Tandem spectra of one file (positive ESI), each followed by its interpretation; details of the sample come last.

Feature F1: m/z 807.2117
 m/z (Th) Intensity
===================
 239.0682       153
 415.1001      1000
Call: Tentative composition C38H40NaO18+. Estimated probability 0.81. CE 15.
Peak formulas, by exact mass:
- m/z 239.0682 C13H12NaO3+
- m/z 415.1001 C19H20NaO9+

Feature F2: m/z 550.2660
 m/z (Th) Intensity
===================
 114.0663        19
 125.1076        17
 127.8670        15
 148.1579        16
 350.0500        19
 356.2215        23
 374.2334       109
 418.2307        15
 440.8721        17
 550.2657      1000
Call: Precursor loses C6H8O6 to 374.2334. By mass alone: 125.1076 C7H13N2+, 114.0663 C4H8N3O+. CE 25.

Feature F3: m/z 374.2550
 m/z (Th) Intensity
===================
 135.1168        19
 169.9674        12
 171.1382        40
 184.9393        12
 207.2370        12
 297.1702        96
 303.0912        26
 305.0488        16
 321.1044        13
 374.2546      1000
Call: By mass alone: 171.1382 C10H19O2+, 135.1168 C10H15+. CE 20.

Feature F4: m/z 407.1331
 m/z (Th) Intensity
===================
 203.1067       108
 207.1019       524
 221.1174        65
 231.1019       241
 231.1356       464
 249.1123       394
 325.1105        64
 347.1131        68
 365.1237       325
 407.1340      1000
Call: The ion is C20H23O9+. A better scan would help confirm this. Estimated probability 0.98. CE 20.
Peak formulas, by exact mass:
- m/z 203.1067 C13H15O2+
- m/z 207.1019 C12H15O3+
- m/z 221.1174 C13H17O3+ (loss of C7H6O6)
- m/z 231.1019 C14H15O3+ (loss of C6H8O6)
- m/z 249.1123 C14H17O4+ (loss of C6H6O5)
- m/z 347.1131 C18H19O7+ (loss of C2H4O2)
- m/z 365.1237 C18H21O8+ (loss of C2H2O)
- m/z 407.1340 precursor

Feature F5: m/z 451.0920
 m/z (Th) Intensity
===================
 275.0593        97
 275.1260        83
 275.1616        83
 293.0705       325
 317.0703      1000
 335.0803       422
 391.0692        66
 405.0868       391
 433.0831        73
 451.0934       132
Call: Formula candidates: C18H19N4O8S+ (score 0.36, explains 69%). Precursor loses CH2O2 to 405.0868. CE 20.

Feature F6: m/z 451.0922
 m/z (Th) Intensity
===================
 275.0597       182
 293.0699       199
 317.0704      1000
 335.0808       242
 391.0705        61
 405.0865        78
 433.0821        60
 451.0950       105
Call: Formula candidates: C18H19N4O8S+ (score 0.66, explains 81%). The first would be C18H18N4O8S as [M+H]+. Assuming C18H19N4O8S+: fragment formulas: 433.0821 C18H17N4O7S+, 405.0865 C17H17N4O6S+, 391.0705 C16H15N4O6S+. Precursor loses C6H8O6 to 275.0597. CE 20.

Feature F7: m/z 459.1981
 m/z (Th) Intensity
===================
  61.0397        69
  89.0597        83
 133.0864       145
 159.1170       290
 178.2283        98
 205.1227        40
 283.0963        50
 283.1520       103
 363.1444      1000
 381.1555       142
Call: Tentative composition C20H31N2O10+. A better scan would help confirm this. Estimated probability 0.70. CE 20.
Peak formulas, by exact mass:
- m/z 89.0597 C4H9O2+
- m/z 133.0864 C6H13O3+
- m/z 159.1170 C12H15+
- m/z 205.1227 C13H17O2+
- m/z 283.0963 C17H15O4+ (loss of C3H16N2O6)
- m/z 363.1444 C19H23O7+ (loss of CH8N2O3)
- m/z 381.1555 C19H25O8+ (loss of CH6N2O2)

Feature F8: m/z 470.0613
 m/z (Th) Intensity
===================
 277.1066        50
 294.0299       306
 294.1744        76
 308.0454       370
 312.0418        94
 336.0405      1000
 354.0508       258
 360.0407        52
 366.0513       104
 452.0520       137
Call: Formula candidates: C21H18ClNNaO8+ (score 0.33, explains 75%); C19H21ClN3O5S2+ (score 0.32, explains 78%). Precursor loses H2O to 452.0520, C6H8O6 to 294.0299. CE 20.

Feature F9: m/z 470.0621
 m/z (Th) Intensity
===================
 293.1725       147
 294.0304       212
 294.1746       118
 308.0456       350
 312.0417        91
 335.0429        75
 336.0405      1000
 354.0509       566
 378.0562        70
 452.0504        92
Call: Formula candidates: C20H18NNaO9P+ (score 0.34, explains 64%). Precursor loses C6H8O6 to 294.0304. CE 20.

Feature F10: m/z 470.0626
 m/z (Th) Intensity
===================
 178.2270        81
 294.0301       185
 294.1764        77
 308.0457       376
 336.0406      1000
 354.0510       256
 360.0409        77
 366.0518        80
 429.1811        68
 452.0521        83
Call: Formula candidates: C21H18ClNNaO8+ (score 0.10, explains 61%). Precursor loses C6H8O6 to 294.0301. CE 20.

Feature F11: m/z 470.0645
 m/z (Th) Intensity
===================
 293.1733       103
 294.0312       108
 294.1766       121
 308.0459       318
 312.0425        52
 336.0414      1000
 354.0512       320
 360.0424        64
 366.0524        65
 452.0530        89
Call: Formula candidates: C23H17ClNO8+ (score 0.23, explains 65%). Precursor loses C6H8O6 to 294.0312. CE 20.

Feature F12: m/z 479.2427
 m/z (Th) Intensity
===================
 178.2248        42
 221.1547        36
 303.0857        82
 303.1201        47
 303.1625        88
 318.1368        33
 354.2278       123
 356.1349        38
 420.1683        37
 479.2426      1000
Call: Formula candidates: C21H39N2O8S+ (score 0.08, explains 52%). Precursor loses C3H9N to 420.1683. CE 20.

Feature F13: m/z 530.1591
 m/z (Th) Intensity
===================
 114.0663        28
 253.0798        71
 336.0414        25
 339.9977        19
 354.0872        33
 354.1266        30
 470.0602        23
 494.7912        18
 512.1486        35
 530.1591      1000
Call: Formula candidates: C25H28N3O8S+ (score 0.12, explains 38%). Precursor loses H2O to 512.1486, C6H8O6 to 354.1266. By mass alone: 114.0663 C4H8N3O+. CE 20.

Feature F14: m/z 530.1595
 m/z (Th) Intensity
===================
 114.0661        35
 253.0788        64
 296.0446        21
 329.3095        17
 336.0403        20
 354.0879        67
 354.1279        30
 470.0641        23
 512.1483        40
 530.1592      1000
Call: Precursor loses H2O to 512.1483, C6H8O6 to 354.1279. By mass alone: 114.0661 C4H8N3O+. CE 20.

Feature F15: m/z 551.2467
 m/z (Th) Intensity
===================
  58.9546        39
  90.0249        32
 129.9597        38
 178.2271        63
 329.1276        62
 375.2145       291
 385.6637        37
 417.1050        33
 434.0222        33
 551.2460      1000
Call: Tentative composition C26H40NaO11+. CE 20.

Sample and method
Study organism: Homo sapiens
Dataset: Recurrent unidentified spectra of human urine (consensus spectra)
